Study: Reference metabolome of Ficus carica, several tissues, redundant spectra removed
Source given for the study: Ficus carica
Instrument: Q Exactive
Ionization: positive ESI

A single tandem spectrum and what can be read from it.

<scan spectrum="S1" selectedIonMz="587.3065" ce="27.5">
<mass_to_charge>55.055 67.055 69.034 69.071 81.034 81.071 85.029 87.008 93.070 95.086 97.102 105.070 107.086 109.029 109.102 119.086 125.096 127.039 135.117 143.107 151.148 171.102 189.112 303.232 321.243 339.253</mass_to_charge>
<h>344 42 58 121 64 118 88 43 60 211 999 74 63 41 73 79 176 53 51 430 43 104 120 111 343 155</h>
<ion>"C4H7+" "C5H7+" "C4H5O+" "C5H9+" "C5H5O+" "C6H9+" "C4H5O2+" "C3H3O3+" "C7H9+" "C7H11+" "C7H13+" "C8H9+" "C8H11+" "C6H5O2+" "C8H13+" "C9H11+" "C8H13O+" "C6H7O3+" "C10H15+" "C8H15O2+" "C11H19+" "C9H15O3+" "C9H17O4+" "C20H31O2+" "C20H33O3+" "C20H35O4+"</ion>
</scan>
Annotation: Ion formula probably C29H47O12+.
